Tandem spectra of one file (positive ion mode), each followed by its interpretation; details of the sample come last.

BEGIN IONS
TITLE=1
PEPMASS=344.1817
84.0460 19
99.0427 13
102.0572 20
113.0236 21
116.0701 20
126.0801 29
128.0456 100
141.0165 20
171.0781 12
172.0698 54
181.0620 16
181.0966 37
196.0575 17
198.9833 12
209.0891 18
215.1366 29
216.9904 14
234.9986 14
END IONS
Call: Best ion formula, uncertain: C15H26N3O6+. A better scan would help confirm this. Retention time: 44 s.
Structure candidates for C15H25N3O6 [M+H]+, most likely first: Glu-Val-Pro, CC(C)C(NC(=O)C(N)CCC(=O)O)C(=O)N1CCCC1C(=O)O (13%); Glu-Pro-Val, CC(C)C(NC(=O)C1CCCN1C(=O)C(N)CCC(=O)O)C(=O)O (3%); Asp-Ile-Pro, CCC(C)C(NC(=O)C(N)CC(=O)O)C(=O)N1CCCC1C(=O)O (3%); something else (81%)
Assigned peaks: 181.0966 C9H13N2O2+; 171.0781 C10H9N3+•; 141.0165 C4H3N3O3+•; 128.0456 C4H6N3O2+; 116.0701 C5H10NO2+; 113.0236 C5H5O3+

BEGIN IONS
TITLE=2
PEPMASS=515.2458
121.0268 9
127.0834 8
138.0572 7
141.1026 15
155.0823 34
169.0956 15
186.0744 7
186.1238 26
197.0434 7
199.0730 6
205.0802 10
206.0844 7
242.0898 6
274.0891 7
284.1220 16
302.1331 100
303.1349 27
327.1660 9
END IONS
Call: Ion C21H35N6O9+, likely [M+H]+ of C21H34N6O9; structure open. Likely class: Carboxylic acids and derivatives. A better scan would help confirm this. Retention time: 65 s.
Structure candidates for C21H34N6O9 [M+H]+, most likely first: CC(C)C(NC(=O)C(N)CC(N)=O)C(=O)N1CCCC1C(=O)NCC(=O)NC(CCC(=O)O)C(=O)O (in silico) (19%); something else (81%)
Assigned peaks: 274.0891 C6H16N3O9+; 199.0730 C9H7N6+; 197.0434 C9H9O5+; 186.1238 C8H16N3O2+; 169.0956 C6H11N5O+•; 155.0823 C7H11N2O2+; 141.1026 C7H13N2O+

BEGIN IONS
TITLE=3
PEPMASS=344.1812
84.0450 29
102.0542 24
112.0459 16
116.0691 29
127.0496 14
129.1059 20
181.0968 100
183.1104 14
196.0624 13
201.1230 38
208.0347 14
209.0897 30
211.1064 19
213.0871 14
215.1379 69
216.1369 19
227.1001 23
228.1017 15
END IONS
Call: Best ion formula, uncertain: C15H26N3O6+. Retention time: 54 s.
Structure candidates for C15H25N3O6 [M+H]+, most likely first: Glu-Pro-Val, CC(C)C(NC(=O)C1CCCN1C(=O)C(N)CCC(=O)O)C(=O)O (8%); Glu-Val-Pro, CC(C)C(NC(=O)C(N)CCC(=O)O)C(=O)N1CCCC1C(=O)O (4%); something else (88%)
Assigned peaks: 228.1017 C14H14NO2+; 216.1369 C14H18NO+; 215.1379 C10H19N2O3+; 213.0871 C9H13N2O4+; 211.1064 C10H15N2O3+; 201.1230 C9H17N2O3+; 196.0624 C12H8N2O+•; 181.0968 C9H13N2O2+; 127.0496 C5H7N2O2+; 102.0542 C4H8NO2+; 84.0450 C4H6NO+

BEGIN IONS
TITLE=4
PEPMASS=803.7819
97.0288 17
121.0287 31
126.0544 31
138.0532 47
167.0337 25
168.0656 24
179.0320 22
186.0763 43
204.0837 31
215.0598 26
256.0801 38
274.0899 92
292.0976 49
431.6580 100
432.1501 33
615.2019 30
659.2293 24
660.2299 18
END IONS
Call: By mass alone: 168.0656 C8H10NO3+, 97.0288 C5H5O2+. Retention time: 62 s.

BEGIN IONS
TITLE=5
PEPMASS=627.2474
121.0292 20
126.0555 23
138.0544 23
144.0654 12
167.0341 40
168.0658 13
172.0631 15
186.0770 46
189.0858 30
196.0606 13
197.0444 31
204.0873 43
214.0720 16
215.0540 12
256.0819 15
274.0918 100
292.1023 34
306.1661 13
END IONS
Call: By mass alone: 168.0658 C8H10NO3+, 144.0654 C6H10NO3+, 126.0555 C6H8NO2+. Retention time: 46 s.

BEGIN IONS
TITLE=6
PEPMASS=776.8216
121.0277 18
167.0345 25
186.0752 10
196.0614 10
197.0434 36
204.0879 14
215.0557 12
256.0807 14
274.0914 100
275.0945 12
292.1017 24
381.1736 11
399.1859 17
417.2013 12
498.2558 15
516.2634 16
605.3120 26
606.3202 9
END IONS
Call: No annotation. Retention time: 58 s.

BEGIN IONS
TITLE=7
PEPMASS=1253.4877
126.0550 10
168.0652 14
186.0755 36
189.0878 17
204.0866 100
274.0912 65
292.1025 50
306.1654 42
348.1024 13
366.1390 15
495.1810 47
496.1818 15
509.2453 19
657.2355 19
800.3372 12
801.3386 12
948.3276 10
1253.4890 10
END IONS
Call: By mass alone: 126.0550 C6H8NO2+. Retention time: 49 s.

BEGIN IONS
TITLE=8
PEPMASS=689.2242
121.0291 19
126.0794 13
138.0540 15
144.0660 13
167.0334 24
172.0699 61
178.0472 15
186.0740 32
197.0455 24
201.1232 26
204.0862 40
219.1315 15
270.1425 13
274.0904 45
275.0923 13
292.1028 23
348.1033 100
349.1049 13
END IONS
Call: Ion C25H41N2O20+, likely [M+H]+ of C25H40N2O20; structure open. Likely class: Organooxygen compounds. A better scan would help confirm this. Retention time: 51 s.
Assigned peaks: 348.1033 C24H14NO2+; 292.1028 C11H18NO8+; 274.0904 C11H16NO7+; 204.0862 C8H14NO5+; 201.1232 C9H17N2O3+; 167.0334 C8H7O4+; 144.0660 C6H10NO3+; 138.0540 C7H8NO2+; 121.0291 C7H5O2+

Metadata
Species: Mus musculus
MS platform: impact
Genotype: ApoE knockout
Material: feces
Study: ApoE-Knockout Mice Hypoxia Antibiotics
Repository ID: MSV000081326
